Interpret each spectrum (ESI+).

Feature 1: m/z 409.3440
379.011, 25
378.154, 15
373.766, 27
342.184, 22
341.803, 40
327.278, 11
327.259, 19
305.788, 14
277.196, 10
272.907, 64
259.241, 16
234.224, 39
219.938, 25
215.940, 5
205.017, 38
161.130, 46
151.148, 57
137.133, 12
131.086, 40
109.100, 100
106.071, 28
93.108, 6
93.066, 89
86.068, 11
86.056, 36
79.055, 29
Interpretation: Low-mass fragments fit 151.148 C11H19+, 137.133 C10H17+, 131.086 C10H11+.

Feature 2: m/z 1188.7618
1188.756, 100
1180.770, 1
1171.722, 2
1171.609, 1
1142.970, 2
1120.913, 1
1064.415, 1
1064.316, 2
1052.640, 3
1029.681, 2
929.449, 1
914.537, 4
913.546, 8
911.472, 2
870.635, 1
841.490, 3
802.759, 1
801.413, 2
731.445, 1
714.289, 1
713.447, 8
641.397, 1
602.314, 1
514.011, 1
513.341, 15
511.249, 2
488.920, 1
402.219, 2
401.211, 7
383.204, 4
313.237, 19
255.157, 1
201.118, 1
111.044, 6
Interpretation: Tentative composition C63H106N5O16+.
Annotated peaks: 111.044 C6H7O2+; 911.472 C43H69N5O16+•; 914.537 C49H76N3O13+; 1188.756 C63H106N5O16+ (precursor)

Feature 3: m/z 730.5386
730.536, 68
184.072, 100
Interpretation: C40H77NO8P+; most likely C40H76NO8P as [M+H]+. No structure assigned. Likely class: Glycerophospholipids.
Annotated peaks: 184.072 C5H15NO4P+; 730.536 C40H77NO8P+ (precursor)

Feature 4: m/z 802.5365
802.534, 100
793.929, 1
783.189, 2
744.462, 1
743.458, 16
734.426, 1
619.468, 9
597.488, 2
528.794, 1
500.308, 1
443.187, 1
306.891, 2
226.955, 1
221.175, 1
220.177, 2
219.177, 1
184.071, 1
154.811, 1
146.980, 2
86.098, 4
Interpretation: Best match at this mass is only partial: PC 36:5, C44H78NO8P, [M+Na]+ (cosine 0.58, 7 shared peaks). Mass differences fit C3H9N to 743.458.

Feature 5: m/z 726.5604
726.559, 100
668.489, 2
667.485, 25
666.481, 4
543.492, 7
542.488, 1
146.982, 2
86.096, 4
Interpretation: Mass differences fit C3H9N to 667.485. Low-mass fragments fit 86.096 C5H12N+.

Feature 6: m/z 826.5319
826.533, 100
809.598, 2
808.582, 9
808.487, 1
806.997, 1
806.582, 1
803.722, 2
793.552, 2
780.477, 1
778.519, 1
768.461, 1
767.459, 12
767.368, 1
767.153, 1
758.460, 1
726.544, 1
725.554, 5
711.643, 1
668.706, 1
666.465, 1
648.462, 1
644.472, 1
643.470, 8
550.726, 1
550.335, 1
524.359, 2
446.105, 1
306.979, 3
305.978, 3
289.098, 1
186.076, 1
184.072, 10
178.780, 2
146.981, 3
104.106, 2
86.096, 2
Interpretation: Tentatively the lipid PC 38:7 (C46H78NO8P, [M+Na]+).
Annotated peaks: 86.096 C5H12N+; 104.106 C5H14NO+; 146.981 C2H5NaO4P+; 767.459 C43H69NaO8P+ (loss of C3H9N); 826.533 C46H78NNaO8P+ (precursor)

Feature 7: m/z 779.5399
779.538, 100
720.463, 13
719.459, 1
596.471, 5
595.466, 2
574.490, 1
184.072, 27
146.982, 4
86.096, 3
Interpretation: Mass differences fit C3H9N to 720.463. Low-mass fragments fit 86.096 C5H12N+.

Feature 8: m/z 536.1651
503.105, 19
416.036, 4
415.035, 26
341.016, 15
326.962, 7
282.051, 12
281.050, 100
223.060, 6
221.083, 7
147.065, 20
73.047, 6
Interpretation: Reads as siloxane background ion.

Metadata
Species: Homo sapiens
Instrument: 6545 Q-TOF LC/MS
Study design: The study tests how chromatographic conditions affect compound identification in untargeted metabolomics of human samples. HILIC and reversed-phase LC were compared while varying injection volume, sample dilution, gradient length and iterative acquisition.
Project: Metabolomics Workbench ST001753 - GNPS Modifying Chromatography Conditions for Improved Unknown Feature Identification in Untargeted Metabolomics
